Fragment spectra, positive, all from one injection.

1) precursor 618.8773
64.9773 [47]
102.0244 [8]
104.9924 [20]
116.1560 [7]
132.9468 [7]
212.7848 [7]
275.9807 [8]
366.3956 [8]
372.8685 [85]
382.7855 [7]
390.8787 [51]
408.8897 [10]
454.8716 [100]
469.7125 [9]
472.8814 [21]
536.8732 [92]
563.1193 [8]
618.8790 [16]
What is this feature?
Likely inorganic or metal-containing ion. (p = 0.80).

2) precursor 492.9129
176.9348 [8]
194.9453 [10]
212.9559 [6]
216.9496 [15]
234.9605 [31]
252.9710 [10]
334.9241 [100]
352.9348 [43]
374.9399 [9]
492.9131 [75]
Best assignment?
Likely inorganic or metal-containing ion. (p = 0.80).

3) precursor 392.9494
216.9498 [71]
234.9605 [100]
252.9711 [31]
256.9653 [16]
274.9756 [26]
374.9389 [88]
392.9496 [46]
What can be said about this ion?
Likely inorganic or metal-containing ion. (p = 0.80).

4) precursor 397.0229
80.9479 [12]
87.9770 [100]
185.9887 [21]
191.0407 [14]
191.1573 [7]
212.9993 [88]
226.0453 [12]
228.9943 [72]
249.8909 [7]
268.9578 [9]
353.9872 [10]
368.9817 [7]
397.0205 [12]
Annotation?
Candidate ion formulas, none certain: C11H10N4NaO11+ (score 0.09, explains 69%).

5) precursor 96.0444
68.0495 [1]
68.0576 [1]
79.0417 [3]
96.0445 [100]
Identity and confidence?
Likely formula C5H5NO ([M+H]+, ion C5H6NO+). (p = 0.71).
Fragment ions: 68.0495: C4H6N+ loss of CO; 79.0417: C5H5N+•; 96.0445: C5H6NO+ precursor
Chance of each structure for C5H5NO [M+H]+: Pyridine-N-oxide, [O-][n+]1ccccc1, p=0.14; something else, p=0.86

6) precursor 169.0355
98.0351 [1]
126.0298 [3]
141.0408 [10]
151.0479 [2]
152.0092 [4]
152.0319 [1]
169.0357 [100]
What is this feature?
Likely Uric acid, O=c1[nH]c(=O)c2[nH]c(O)nc2[nH]1 (C5H4N4O3, [M+H]+). Class: Imidazopyrimidines. (p = 0.86).
Fragment ions: 98.0351: C3H4N3O+ loss of C2HNO2; 126.0298: C4H4N3O2+ loss of HNCO; 141.0408: C4H5N4O2+ loss of CO; 169.0357: C5H5N4O3+ precursor
Chance of each structure for C5H4N4O3 [M+H]+: Uric acid, O=c1[nH]c(=O)c2[nH]c(O)nc2[nH]1, p=0.86; 2,4-dihydro-1H-pyrazolo[4,3-d]pyrimidine-3,5,7-trione, O=c1[nH]c(=O)c2[nH][nH]c(=O)c2[nH]1, p=0.04; something else, p=0.10

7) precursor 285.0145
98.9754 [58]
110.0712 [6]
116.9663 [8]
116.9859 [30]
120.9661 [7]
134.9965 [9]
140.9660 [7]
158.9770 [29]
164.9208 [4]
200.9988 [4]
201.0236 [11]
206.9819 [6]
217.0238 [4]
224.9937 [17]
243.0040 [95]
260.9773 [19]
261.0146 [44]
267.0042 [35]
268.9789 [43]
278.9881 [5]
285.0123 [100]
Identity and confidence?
Neutral losses: H2O to 267.0042, C2H2O to 243.0040, C2H4O2 to 224.9937.

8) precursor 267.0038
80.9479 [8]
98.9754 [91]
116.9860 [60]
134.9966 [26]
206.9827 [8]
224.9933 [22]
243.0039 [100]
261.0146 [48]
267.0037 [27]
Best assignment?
Reads as calcium adduct ion (CaC7H7N4O5+). (p = 0.79).

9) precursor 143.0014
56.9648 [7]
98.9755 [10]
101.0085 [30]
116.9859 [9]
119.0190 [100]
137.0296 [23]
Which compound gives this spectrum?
Reads as magnesium adduct ion (MgC4H7O2S+). (p = 0.65).

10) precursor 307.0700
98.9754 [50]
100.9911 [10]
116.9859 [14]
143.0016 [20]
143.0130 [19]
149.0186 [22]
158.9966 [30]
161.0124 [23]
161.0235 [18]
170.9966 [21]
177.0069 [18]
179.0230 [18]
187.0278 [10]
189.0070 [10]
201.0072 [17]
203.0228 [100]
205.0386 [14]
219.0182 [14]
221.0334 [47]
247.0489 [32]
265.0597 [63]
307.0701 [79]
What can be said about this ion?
Neutral losses: C2H2O to 265.0597, C2H4O2 to 247.0489, C6H10O4 to 161.0124.

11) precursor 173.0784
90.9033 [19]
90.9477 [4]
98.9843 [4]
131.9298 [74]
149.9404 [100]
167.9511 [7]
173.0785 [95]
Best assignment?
Likely inorganic or metal-containing ion. (p = 0.80).

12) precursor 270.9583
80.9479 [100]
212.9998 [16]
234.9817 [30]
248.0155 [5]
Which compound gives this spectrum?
Likely inorganic or metal-containing ion. (p = 0.80).

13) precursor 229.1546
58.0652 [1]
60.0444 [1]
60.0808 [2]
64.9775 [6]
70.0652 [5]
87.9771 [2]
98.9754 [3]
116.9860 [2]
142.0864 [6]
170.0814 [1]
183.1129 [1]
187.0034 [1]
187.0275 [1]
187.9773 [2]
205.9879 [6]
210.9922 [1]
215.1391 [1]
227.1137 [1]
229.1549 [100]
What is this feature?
Ion formula C11H21N2O3+; adduct and structure open. This scan alone may not settle the call.

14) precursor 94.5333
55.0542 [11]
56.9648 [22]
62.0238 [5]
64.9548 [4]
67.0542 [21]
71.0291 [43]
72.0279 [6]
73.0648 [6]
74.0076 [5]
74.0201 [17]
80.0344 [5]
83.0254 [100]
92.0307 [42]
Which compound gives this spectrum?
No annotation.

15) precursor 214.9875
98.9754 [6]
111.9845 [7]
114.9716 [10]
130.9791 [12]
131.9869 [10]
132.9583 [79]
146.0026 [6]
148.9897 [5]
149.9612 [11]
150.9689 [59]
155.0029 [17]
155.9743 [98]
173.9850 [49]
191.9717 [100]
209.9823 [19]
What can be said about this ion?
Likely inorganic or metal-containing ion. (p = 0.80).

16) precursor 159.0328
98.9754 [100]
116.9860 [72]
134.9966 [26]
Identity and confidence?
Likely inorganic or metal-containing ion. (p = 0.80).

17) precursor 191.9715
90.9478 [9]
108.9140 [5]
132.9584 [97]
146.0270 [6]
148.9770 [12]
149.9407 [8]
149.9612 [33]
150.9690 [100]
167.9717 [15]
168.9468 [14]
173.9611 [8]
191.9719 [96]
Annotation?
Likely inorganic or metal-containing ion. (p = 0.80).

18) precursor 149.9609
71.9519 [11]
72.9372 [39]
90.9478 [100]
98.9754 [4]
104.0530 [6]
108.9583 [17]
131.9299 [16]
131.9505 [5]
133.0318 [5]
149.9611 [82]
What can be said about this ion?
Likely inorganic or metal-containing ion. (p = 0.80).

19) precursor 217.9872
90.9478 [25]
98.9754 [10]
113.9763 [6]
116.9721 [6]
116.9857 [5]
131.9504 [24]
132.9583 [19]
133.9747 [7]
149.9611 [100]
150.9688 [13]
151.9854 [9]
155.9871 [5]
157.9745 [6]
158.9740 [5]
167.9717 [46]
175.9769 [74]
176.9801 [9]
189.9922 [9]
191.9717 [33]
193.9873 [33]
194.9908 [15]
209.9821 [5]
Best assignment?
Likely inorganic or metal-containing ion. (p = 0.80).

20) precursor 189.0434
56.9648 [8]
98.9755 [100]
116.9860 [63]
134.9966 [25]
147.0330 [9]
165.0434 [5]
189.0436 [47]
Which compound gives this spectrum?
Reads as calcium adduct ion (CaC6H13O4+). (p = 0.91).

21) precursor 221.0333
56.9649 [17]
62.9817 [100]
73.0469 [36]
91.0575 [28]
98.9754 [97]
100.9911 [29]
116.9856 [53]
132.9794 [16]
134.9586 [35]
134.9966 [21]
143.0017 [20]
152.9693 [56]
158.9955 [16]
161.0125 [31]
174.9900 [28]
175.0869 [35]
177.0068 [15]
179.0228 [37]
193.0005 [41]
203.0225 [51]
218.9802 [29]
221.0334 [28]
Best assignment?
Reads as calcium adduct ion (CaC7H12NO3Na+). (p = 0.60).

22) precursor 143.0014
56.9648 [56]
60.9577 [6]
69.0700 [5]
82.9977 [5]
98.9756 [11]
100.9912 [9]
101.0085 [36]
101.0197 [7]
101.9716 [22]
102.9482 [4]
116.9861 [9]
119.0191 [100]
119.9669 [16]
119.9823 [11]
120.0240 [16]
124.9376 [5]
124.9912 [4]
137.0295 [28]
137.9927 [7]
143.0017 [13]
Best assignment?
Reads as magnesium adduct ion (MgC4H7O2S+). (p = 0.65).
